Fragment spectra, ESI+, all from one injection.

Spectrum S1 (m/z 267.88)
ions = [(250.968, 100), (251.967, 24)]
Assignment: Likely inorganic or metal-containing ion. Retention 349 s.

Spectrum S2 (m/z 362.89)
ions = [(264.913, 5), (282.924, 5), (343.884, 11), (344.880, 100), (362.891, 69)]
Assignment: Likely inorganic or metal-containing ion. Retention 334 s.

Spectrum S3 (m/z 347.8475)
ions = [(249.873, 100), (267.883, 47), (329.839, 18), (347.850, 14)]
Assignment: Likely inorganic or metal-containing ion. Retention 353 s.

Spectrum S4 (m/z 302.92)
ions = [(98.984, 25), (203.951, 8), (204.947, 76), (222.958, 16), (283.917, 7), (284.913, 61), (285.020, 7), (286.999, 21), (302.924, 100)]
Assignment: Likely inorganic or metal-containing ion. Retention 304 s.

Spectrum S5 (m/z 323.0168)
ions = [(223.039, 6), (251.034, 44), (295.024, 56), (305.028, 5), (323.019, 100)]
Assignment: Not annotated. Retention 332 s.

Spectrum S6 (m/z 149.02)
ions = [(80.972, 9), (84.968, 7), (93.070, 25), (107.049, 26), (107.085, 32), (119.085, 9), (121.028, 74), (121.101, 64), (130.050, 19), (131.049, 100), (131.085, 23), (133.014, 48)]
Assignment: Unassigned. Retention 308 s.

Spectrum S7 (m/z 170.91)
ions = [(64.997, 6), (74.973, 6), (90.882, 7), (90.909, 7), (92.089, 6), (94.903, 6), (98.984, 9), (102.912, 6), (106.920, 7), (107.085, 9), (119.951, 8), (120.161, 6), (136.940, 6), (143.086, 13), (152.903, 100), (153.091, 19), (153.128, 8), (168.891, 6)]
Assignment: No confident match or formula. Retention 313 s.

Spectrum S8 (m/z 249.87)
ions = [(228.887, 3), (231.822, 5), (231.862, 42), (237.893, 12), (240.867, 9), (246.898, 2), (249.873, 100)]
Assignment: Likely inorganic or metal-containing ion. Retention 285 s.

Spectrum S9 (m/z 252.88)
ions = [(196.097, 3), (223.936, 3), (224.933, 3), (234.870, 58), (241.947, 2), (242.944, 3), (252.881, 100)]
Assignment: Likely inorganic or metal-containing ion. Retention 305 s.

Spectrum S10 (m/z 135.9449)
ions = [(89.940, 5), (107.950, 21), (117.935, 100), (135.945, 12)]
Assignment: Likely inorganic or metal-containing ion. Retention 280 s.

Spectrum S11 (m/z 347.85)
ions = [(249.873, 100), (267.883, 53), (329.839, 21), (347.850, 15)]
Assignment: Likely inorganic or metal-containing ion. Retention 289 s.

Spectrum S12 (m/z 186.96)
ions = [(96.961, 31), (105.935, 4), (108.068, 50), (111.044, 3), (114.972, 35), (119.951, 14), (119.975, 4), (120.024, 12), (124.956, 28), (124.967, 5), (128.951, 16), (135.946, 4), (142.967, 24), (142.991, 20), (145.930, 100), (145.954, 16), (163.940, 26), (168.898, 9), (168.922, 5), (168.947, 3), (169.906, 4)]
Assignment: Likely inorganic or metal-containing ion. Retention 275 s.

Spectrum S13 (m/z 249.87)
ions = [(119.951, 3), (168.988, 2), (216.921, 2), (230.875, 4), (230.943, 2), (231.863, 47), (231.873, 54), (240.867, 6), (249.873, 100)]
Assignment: Likely inorganic or metal-containing ion. Retention 348 s.

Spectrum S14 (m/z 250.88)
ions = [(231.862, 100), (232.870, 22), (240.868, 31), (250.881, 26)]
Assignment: Likely inorganic or metal-containing ion. This scan alone may not settle the call. Retention 290 s.

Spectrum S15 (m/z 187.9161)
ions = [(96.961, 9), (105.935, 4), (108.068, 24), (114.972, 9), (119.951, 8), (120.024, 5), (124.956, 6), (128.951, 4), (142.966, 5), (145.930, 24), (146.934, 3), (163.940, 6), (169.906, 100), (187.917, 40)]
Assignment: Likely inorganic or metal-containing ion. Retention 281 s.

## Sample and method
Source given for the study: environmental samples
MS platform: LTQ Orbitrap Velos Pro
Preparation in this study: Filtered stream water, nano-HPLC on in-house C18 column (ACN/water/formic acid gradient), LTQ Orbitrap Velos Pro, positive ESI, data-dependent top 5 CID MS2.
Sample metadata: health: hydraulic fracturing unimpacted; setting: East Elk stream; microcosm type: biotic; treatment: DBNPA biocide; material: stream water; time: day 0
Title: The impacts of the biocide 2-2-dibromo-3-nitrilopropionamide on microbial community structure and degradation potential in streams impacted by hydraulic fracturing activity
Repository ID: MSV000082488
